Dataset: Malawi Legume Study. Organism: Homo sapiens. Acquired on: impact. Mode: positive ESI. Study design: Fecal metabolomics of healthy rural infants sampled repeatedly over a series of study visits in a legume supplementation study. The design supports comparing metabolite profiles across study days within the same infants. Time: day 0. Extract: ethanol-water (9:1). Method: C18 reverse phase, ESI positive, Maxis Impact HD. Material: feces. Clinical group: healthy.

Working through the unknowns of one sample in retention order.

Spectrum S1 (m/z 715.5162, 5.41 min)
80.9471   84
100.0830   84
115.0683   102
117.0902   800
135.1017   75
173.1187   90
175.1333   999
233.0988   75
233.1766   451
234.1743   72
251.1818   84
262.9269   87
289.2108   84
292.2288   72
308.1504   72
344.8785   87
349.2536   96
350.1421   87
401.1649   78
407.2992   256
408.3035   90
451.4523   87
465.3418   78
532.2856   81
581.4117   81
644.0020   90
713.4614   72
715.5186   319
Likely PPG (12), CC(O)COC(C)COC(C)COC(C)COC(C)COC(C)COC(C)COC(C)COC(C)COC(C)COC(C)COC(C)CO (C36H74O13, [M+H]+).
Peaks:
- 715.5186 = precursor
- 465.3418 = C24H49O8+
- 407.2992 = C21H43O7+
- 349.2536 = C25H33O+
- 233.1766 = C12H25O4+
- 175.1333 = C9H19O3+
- 173.1187 = C9H17O3+
- 135.1017 = C6H15O3+
- 117.0902 = C6H13O2+
Structure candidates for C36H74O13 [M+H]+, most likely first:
- 0.81 PPG (12), CC(O)COC(C)COC(C)COC(C)COC(C)COC(C)COC(C)COC(C)COC(C)COC(C)COC(C)COC(C)CO
- 0.19 none of these

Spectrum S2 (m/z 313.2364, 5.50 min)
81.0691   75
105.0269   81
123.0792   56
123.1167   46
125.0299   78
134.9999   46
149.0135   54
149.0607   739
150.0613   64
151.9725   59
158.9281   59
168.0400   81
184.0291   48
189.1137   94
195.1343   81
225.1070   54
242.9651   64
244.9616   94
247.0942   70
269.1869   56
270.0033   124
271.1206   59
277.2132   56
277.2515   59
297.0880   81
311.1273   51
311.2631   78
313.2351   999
Ion formula probably C18H33O4+. A better scan would help confirm this.
Peaks:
- 313.2351 = precursor
- 189.1137 = C9H17O4+ (C9H16 lost)
- 149.0607 = C9H9O2+ (C9H24O2 lost)
- 123.1167 = C9H15+ (C9H18O4 lost)
- 123.0792 = C8H11O+ (C10H22O3 lost)
- 81.0691 = C6H9+

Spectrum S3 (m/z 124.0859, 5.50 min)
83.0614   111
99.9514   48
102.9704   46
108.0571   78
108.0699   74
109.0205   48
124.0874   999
Ion formula probably C6H10N3+. A better scan would help confirm this.

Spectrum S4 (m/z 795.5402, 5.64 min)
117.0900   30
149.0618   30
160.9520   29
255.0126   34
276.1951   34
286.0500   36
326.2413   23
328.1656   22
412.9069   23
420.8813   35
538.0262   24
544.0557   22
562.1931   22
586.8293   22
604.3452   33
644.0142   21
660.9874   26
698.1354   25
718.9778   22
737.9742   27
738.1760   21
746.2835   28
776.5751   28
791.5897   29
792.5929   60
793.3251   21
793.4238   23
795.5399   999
Ion formula probably C39H80NaO14+. This ion alone may not settle the call.

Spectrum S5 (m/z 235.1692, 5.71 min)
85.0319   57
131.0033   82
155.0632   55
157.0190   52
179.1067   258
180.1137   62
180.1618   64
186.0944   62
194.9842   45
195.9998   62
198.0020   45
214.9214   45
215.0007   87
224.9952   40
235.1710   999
Likely formula C15H22O2 ([M+H]+, ion C15H23O2+).

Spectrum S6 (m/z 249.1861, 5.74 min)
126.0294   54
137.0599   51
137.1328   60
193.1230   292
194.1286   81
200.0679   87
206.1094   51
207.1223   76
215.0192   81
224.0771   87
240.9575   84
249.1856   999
The ion is C16H25O2+. A better scan would help confirm this.

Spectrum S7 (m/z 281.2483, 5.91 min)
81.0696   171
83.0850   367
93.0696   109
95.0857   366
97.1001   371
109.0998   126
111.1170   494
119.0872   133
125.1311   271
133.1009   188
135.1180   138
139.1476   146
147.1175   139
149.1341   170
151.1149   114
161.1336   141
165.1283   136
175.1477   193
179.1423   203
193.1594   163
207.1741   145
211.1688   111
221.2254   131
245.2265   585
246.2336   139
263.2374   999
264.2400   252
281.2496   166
Likely formula C18H32O2 ([M+H]+, ion C18H33O2+). Likely class: Fatty Acyls.
Peaks:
- 281.2496 = precursor
- 263.2374 = C18H31O+ (H2O lost)
- 245.2265 = C18H29+ (2 H2O lost)
- 221.2254 = C16H29+ (C2H4O2 lost)
- 211.1688 = C13H23O2+ (C5H10 lost)
- 207.1741 = C14H23O+ (C4H10O lost)
- 193.1594 = C13H21O+ (C5H12O lost)
- 179.1423 = C12H19O+ (C6H14O lost)
- 165.1283 = C11H17O+ (C7H16O lost)
- 147.1175 = C11H15+ (C7H18O2 lost)
- 139.1476 = C10H19+ (C8H14O2 lost)
- 135.1180 = C10H15+ (C8H18O2 lost)
- 133.1009 = C10H13+ (C8H20O2 lost)
- 111.1170 = C8H15+ (C10H18O2 lost)
- 97.1001 = C7H13+ (C11H20O2 lost)
- 95.0857 = C7H11+ (C11H22O2 lost)
- 93.0696 = C7H9+ (C11H24O2 lost)
- 83.0850 = C6H11+ (C12H22O2 lost)
- 81.0696 = C6H9+

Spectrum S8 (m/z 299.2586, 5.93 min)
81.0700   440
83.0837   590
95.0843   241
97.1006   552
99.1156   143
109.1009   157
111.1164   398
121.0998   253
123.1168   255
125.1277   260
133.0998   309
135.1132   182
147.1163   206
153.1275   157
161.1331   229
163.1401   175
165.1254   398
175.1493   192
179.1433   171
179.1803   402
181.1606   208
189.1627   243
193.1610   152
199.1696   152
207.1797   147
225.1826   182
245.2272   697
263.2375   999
The ion is C18H35O3+.
Peaks:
- 263.2375 = C18H31O+ (2 H2O lost)
- 245.2272 = C18H29+ (3 H2O lost)
- 199.1696 = C12H23O2+ (C6H12O lost)
- 179.1803 = C13H23+ (C5H12O3 lost)
- 161.1331 = C12H17+ (C6H18O3 lost)
- 153.1275 = C10H17O+ (C8H18O2 lost)
- 147.1163 = C11H15+ (C7H20O3 lost)
- 123.1168 = C9H15+ (C9H20O3 lost)
- 111.1164 = C8H15+ (C10H20O3 lost)
- 109.1009 = C8H13+ (C10H22O3 lost)
- 97.1006 = C7H13+
- 95.0843 = C7H11+
- 81.0700 = C6H9+

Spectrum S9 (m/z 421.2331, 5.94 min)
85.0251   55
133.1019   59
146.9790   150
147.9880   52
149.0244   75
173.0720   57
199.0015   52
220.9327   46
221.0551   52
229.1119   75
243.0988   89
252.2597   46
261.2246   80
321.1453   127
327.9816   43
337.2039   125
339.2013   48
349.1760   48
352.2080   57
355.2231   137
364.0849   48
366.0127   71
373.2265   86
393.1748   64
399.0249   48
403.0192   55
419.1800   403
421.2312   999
Ion formula probably C18H39NaO7P+.

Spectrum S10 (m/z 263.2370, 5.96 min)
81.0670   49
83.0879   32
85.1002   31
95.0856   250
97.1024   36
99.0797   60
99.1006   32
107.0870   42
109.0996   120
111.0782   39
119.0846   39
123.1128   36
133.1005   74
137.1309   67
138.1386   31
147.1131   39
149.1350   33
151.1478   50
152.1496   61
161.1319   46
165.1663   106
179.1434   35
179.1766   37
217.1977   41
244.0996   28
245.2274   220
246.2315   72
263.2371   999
The ion is C18H31O+. A better scan would help confirm this.

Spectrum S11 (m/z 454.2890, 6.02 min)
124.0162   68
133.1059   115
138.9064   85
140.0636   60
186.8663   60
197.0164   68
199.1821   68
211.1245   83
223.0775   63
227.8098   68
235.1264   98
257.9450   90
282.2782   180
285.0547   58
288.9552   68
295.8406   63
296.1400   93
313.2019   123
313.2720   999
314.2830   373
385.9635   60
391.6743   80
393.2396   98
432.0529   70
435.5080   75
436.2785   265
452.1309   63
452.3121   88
Probably LPE 16:0, C21H44NO7P, as [M+H]+. A better scan would help confirm this.
Peaks:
- 393.2396 = C19H38O6P+ (C2H7NO lost)
- 313.2720 = C19H37O3+ (C2H8NO4P lost)
- 282.2782 = C18H36NO+ (C3H9O6P lost)
- 124.0162 = C2H7NO3P+

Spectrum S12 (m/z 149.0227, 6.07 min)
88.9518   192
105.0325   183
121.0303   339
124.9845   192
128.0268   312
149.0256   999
Ion formula probably C8H5O3+. A better scan would help confirm this.

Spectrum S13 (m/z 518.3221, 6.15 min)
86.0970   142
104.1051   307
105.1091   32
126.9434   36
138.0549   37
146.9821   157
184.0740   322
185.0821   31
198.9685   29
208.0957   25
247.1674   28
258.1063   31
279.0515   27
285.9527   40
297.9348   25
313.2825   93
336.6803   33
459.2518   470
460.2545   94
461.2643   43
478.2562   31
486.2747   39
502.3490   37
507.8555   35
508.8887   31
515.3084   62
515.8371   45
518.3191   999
Probably LPC 16:0, C24H50NO7P, as [M+Na]+.
Peaks:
- 518.3191 = precursor
- 461.2643 = C21H43NaO7P+ (C3H7N lost)
- 459.2518 = C21H41NaO7P+ (C3H9N lost)
- 185.0821 = C9H13O4+
- 146.9821 = C2H5NaO4P+
- 138.0549 = C7H8NO2+
- 86.0970 = C5H12N+

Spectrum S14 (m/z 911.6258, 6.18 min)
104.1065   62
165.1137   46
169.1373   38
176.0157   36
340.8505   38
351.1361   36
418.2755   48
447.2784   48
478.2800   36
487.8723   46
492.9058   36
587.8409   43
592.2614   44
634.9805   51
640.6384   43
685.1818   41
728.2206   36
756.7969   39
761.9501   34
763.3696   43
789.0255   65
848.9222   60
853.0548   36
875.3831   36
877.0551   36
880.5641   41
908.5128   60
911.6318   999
The ion is C45H92NaO16+. This ion alone may not settle the call.

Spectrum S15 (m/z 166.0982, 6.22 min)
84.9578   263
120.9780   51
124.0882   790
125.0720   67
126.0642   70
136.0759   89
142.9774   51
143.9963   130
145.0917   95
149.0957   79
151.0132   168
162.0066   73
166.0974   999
Ion formula probably C8H12N3O+. A better scan would help confirm this.

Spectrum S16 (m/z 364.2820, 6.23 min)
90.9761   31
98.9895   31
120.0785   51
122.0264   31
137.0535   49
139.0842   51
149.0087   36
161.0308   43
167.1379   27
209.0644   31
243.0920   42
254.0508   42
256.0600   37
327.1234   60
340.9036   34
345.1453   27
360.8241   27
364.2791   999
The ion is C20H39NNaO3+. This ion alone may not settle the call.

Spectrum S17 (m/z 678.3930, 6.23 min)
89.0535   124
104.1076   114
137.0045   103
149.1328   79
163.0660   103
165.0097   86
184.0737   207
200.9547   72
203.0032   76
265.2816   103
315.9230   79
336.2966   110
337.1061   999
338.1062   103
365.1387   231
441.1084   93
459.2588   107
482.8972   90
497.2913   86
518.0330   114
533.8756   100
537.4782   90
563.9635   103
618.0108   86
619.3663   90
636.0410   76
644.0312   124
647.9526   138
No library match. No formula scored well. Small ions: 149.1328 C11H17+, 104.1076 C5H14NO+.

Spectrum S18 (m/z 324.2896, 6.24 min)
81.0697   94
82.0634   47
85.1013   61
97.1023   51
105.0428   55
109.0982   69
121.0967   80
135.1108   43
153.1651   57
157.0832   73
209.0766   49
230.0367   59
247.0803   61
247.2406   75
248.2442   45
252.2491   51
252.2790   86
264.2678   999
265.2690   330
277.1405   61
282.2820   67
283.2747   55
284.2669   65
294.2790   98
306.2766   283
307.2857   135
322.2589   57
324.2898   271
The ion is C20H38NO2+. A better scan would help confirm this.
Peaks:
- 324.2898 = precursor
- 294.2790 = C19H36NO+ (CH2O lost)
- 264.2678 = C18H34N+ (C2H4O2 lost)
- 247.2406 = C18H31+ (C2H7NO2 lost)
- 153.1651 = C11H21+ (C9H17NO2 lost)
- 97.1023 = C7H13+
- 85.1013 = C6H13+
- 81.0697 = C6H9+

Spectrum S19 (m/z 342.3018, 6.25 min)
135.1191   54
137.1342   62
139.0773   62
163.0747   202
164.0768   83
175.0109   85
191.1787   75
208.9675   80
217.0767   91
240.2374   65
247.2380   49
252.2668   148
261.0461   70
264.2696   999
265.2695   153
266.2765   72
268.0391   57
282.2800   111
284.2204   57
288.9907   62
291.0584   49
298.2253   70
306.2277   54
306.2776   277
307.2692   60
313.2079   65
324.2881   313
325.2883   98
Tentatively the lipid Cer 20:1;O2 (C20H39NO3, [M+H]+).
Peaks:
- 324.2881 = C20H38NO2+ (H2O lost)
- 306.2776 = C20H36NO+ (2 H2O lost)
- 284.2204 = C16H30NO3+ (C4H10 lost)
- 282.2800 = C18H36NO+ (C2H4O2 lost)
- 264.2696 = C18H34N+ (C2H6O3 lost)
- 252.2668 = C17H34N+ (C3H6O3 lost)
